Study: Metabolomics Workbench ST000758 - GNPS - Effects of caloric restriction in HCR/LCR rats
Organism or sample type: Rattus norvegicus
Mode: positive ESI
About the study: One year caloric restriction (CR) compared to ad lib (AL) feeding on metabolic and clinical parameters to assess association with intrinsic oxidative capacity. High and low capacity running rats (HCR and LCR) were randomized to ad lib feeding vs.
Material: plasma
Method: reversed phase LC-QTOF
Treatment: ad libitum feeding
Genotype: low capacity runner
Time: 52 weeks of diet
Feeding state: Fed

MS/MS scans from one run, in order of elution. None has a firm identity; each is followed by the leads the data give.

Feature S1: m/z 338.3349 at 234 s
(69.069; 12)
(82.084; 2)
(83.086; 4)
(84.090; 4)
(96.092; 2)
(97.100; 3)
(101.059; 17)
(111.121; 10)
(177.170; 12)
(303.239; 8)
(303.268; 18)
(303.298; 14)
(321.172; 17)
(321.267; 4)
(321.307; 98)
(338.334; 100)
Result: Mass differences fit H2O + NH3 to 303.298. By mass alone: 69.069 C5H9+. No confident formula. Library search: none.

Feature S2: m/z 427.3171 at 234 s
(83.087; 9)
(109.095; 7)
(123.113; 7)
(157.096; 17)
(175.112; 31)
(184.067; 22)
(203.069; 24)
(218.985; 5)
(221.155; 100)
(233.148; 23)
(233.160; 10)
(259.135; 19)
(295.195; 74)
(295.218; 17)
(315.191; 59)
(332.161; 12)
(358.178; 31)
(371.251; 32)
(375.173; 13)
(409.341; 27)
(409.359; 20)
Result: Tentative composition C28H43O3+. This scan alone may not settle the call.

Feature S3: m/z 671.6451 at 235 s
(59.063; 5)
(161.138; 5)
(240.227; 4)
(243.020; 13)
(261.036; 4)
(301.287; 12) C17H37N2O2+
(303.130; 9)
(319.301; 44) C22H39O+
(336.262; 5)
(336.326; 100) C22H42NO+
(342.334; 8)
(343.341; 9)
(368.337; 4)
(369.350; 41)
(370.364; 15)
(383.328; 13)
(384.332; 8)
(393.290; 5)
(492.377; 4)
(611.425; 19)
(629.389; 7)
(636.444; 7)
(653.469; 11)
(654.265; 5)
(654.280; 9)
(654.448; 22)
(654.544; 7)
(671.636; 62)
Result: Composition C44H83N2O2+; not identified further. This scan alone may not settle the call. Estimated probability 0.95.

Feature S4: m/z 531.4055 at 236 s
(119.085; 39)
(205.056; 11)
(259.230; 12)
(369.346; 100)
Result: Tentative composition C33H55O5+. This scan alone may not settle the call.

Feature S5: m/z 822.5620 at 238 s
(184.073; 22) C5H15NO4P+
(804.554; 97) C46H79NO8P+ (H2O lost)
(822.564; 100) C46H81NO9P+ precursor
Result: Probably PC 38:6;O, C46H80NO9P, as [M+H]+. Estimated probability 0.82.

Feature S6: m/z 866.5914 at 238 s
(184.073; 19) C5H15NO4P+
(738.509; 2)
(740.486; 8) C40H71NO9P+ (C8H14O lost)
(830.568; 63) C48H81NO8P+ (2 H2O lost)
(848.580; 70) C48H83NO9P+ (H2O lost)
(866.590; 100) C48H85NO10P+ precursor
Result: Tentatively the lipid PC 40:6;O2 (C48H84NO10P, [M+H]+). Estimated probability 0.59.

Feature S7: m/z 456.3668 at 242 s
(81.076; 4)
(95.085; 6)
(97.100; 4)
(111.116; 3)
(125.129; 3)
(127.075; 9) C7H11O2+
(149.135; 4)
(151.074; 4)
(163.141; 4)
(184.072; 3)
(189.157; 4)
(193.200; 4)
(195.181; 4)
(315.291; 7) C19H39O3+ (C7H11NO2 lost)
(315.307; 6) C23H39+ (C3H11NO5 lost)
(317.316; 10)
(333.313; 39)
(351.327; 46) C23H43O2+ (C3H7NO3 lost)
(361.309; 15) C24H41O2+ (C2H9NO3 lost)
(379.315; 21)
(393.325; 4)
(396.311; 17) C23H42NO4+ (C3H8O lost)
(415.268; 8)
(421.326; 9)
(421.346; 10)
(439.308; 5)
(439.342; 100) C26H47O5+ (NH3 lost)
(456.364; 49) C26H50NO5+ precursor
Result: C26H50NO5+; most likely C26H46O5 as [M+NH4]+. No structure assigned. This scan alone may not settle the call. Estimated probability 0.83.
Structure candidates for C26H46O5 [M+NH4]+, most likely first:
CCCCCCCCCCCCCCCCCC=C1CC(CO)(COC(C)=O)OC1=O: 19%
other: 81%

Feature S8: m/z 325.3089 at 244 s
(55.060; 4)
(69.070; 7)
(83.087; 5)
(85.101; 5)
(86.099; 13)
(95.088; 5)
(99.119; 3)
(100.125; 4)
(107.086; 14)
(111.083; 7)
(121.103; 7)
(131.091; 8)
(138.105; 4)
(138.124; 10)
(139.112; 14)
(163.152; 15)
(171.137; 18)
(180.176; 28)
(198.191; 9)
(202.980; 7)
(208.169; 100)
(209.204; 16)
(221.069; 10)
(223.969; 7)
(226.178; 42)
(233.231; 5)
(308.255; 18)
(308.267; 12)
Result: By mass alone: 139.112 C9H15O+, 107.086 C8H11+, 69.070 C5H9+. No confident formula. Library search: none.

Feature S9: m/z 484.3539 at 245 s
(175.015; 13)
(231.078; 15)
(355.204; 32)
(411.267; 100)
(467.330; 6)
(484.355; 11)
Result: Ranked ion formulas (unconfirmed): C27H51NO4P+ (100% of fragment height); C26H50N3O3S+ (100% of fragment height); C29H46N3O3+ (100% of fragment height). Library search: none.

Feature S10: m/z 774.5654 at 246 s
(184.073; 20) C5H15NO4P+
(756.553; 100) C42H79NO8P+ (H2O lost)
(774.562; 29) C42H81NO9P+ precursor
Result: Probably PC 34:2;O, C42H80NO9P, as [M+H]+. Estimated probability 0.75.

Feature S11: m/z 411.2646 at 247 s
(69.071; 2)
(83.085; 2)
(125.133; 2)
(149.023; 3)
(150.028; 2)
(175.016; 36) C6H8O4P+
(231.078; 26) C10H16O4P+ (C13H24 lost)
(287.136; 1)
(299.142; 1)
(355.203; 52) C19H32O4P+ (C4H8 lost)
(394.307; 2)
(411.266; 100) C23H40O4P+ precursor
Result: Tentative composition C23H40O4P+. Estimated probability 0.57.
Structure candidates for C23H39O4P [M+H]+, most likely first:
CCCCOP(=O)(OCCCC)Oc1ccc(C2CCC(CCC)CC2)cc1 (in silico): 15%
other: 85%

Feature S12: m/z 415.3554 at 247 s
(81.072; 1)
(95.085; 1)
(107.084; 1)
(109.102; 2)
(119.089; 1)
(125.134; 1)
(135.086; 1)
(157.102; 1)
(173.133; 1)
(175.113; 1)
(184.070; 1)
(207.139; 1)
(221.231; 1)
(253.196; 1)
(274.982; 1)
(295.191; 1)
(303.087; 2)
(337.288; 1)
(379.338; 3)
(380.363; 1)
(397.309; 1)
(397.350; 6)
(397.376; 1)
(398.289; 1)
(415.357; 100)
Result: Tentative composition C28H47O2+.

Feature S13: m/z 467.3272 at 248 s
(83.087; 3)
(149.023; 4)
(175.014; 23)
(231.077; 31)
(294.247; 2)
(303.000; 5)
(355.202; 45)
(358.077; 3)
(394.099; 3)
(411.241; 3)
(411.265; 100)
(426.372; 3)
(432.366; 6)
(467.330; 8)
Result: Mass differences fit C4H8 to 411.265. Ranked ion formulas (unconfirmed): C29H43N2O3+ (67% of fragment height). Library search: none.

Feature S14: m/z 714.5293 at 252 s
(135.118; 3)
(141.070; 2)
(147.115; 3)
(184.073; 6)
(223.152; 3)
(235.147; 3)
(289.194; 7) C22H25+
(307.205; 12) C22H27O+
(324.324; 32)
(335.247; 5)
(337.276; 42) C21H37O3+
(367.334; 6)
(369.355; 19)
(371.313; 3)
(381.182; 3)
(381.239; 3)
(391.298; 4) C28H39O+
(465.376; 4) C25H53O7+
(535.397; 3)
(569.432; 3)
(643.469; 6) C43H63O4+ (H9NO3 lost)
(654.363; 7)
(654.432; 7)
(661.485; 100) C43H65O5+ (2 H2O + NH3 lost)
(672.404; 5)
(679.481; 15)
(679.501; 15)
(696.517; 9) C43H70NO6+ (H2O lost)
Result: Tentative composition C43H72NO7+. Estimated probability 0.79.

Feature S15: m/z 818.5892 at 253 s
(184.073; 16) C5H15NO4P+
(635.460; 1)
(759.456; 1)
(800.579; 30) C44H83NO9P+ (H2O lost)
(815.956; 1)
(818.588; 100) C44H85NO10P+ precursor
Result: Tentatively the lipid PC 36:2;O2 (C44H84NO10P, [M+H]+). Estimated probability 0.68.

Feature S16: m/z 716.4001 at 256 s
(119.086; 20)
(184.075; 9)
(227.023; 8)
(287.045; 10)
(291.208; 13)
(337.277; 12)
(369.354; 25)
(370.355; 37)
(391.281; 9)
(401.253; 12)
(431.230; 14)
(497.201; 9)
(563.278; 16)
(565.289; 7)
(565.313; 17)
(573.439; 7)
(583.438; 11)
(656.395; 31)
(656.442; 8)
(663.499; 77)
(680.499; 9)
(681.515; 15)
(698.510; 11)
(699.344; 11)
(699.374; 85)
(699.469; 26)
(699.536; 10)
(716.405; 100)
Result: Mass differences fit NH3 to 699.374. By mass alone: 119.086 C9H11+. No confident formula. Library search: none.

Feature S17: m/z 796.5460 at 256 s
(184.073; 18) C5H15NO4P+
(613.481; 4)
(737.471; 4) C41H70O9P+ (C3H9N lost)
(778.538; 61) C44H77NO8P+ (H2O lost)
(796.549; 100) C44H79NO9P+ precursor
Result: Tentative composition C44H79NO9P+. Estimated probability 0.58.

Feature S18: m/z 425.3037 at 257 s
(57.071; 1)
(95.086; 1)
(151.148; 4) C11H19+
(189.093; 1)
(229.119; 1)
(245.154; 10) C16H21O2+ (C12H20O lost)
(257.116; 1)
(259.166; 1)
(271.171; 2) C18H23O2+ (C10H18O lost)
(285.184; 2) C19H25O2+ (C9H16O lost)
(295.169; 1)
(299.168; 1)
(311.167; 4)
(313.179; 8) C20H25O3+ (C8H16 lost)
(315.227; 1)
(327.233; 1)
(339.274; 3)
(341.245; 4)
(351.227; 1)
(353.238; 1)
(355.223; 1)
(367.252; 1)
(367.266; 1)
(368.236; 4) C24H32O3+•
(369.243; 30) C24H33O3+ (C4H8 lost)
(379.292; 1)
(397.313; 4)
(425.304; 100) C28H41O3+ precursor
Result: Tentative composition C28H41O3+. Estimated probability 0.87.

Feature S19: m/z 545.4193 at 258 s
(133.064; 4) C9H9O+
(135.117; 2)
(147.115; 3)
(203.177; 3)
(247.238; 3)
(273.258; 3)
(369.353; 100) C27H45+ (C7H12O5 lost)
(383.331; 9) C27H43O+ (C7H14O4 lost)
(485.362; 4) C31H49O4+ (C3H8O lost)
(510.396; 3)
(545.420; 24) C34H57O5+ precursor
Result: [M+H]+ of C34H56O5; a weak lead is COCCOC(=O)CCC(=O)OC1CCC2(C)C(=CCC3C2CCC2(C)C(C(C)CCCC(C)C)CCC32)C1 or something close to it. Likely class: Steroids and steroid derivatives. Estimated probability 0.51.
Structure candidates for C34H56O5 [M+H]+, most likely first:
COCCOC(=O)CCC(=O)OC1CCC2(C)C(=CCC3C2CCC2(C)C(C(C)CCCC(C)C)CCC32)C1: 41%
CC(C)CCCC(C)C1CCC2C3CC=C4CC(OC(=O)OCC5(C)OOC5(C)C)CCC4(C)C3CCC12C: 18%
other: 41%
